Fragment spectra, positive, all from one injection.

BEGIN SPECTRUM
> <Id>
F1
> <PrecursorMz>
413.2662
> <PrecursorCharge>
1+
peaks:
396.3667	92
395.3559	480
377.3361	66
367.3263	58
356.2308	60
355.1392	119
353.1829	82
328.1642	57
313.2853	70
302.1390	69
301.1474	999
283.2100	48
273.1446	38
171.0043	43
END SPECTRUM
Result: Best ion formula, uncertain: C24H38NaO4+. Observed at 5223 s.

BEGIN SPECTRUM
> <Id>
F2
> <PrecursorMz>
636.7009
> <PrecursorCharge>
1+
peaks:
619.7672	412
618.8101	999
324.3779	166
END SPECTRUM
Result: Best ion formula, uncertain: C43H90NO+. Observed at 5375 s.

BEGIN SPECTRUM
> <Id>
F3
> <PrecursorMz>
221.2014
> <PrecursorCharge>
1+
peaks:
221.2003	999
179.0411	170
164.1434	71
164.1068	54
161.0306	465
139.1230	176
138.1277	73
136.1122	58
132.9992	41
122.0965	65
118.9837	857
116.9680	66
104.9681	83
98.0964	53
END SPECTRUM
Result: Fragments with one fitting formula: 164.1434 C11H18N+, 139.1230 C8H15N2+, 138.1277 C9H16N+, 136.1122 C9H14N+, 122.0965 C8H12N+, 98.0964 C6H12N+. No confident formula. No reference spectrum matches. Observed at 5350 s.

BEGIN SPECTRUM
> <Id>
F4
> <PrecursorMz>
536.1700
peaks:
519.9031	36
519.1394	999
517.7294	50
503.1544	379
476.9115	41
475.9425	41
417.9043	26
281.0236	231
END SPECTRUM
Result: Reads as siloxane background ion. This scan alone may not settle the call. (p = 0.93). Observed at 5306 s.

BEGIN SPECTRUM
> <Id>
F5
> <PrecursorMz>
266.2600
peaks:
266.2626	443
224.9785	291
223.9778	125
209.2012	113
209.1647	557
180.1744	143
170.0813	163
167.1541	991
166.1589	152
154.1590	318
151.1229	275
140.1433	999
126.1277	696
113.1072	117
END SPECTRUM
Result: Fragments with one fitting formula: 167.1541 C10H19N2+, 166.1589 C11H20N+, 154.1590 C10H20N+, 151.1229 C9H15N2+, 140.1433 C9H18N+, 126.1277 C8H16N+, 113.1072 C6H13N2+. No confident formula. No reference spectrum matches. Observed at 5404 s.

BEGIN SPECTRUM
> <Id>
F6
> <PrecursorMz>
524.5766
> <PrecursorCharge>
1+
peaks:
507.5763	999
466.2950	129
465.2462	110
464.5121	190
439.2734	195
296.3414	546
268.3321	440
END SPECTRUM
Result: Best ion formula, uncertain: C35H74NO+. Observed at 5234 s.

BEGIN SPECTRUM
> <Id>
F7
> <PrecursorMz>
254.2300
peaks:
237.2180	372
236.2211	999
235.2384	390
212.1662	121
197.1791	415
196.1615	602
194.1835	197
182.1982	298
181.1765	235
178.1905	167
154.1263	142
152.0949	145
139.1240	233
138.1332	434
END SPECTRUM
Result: Losses from the precursor: H2O to 236.2211. No confident formula. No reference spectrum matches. Observed at 5320 s.

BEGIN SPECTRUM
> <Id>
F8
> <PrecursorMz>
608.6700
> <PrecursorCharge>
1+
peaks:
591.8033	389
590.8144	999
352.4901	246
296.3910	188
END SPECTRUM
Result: Best ion formula, uncertain: C41H86NO+. This scan alone may not settle the call. Observed at 5352 s.

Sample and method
Sample origin: Homo sapiens
Acquired on: LTQ Orbitrap Velos
Treatment: mock infection
Method: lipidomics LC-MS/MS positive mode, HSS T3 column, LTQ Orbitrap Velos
Time: 36 h
Material: primary human airway epithelial cells
Data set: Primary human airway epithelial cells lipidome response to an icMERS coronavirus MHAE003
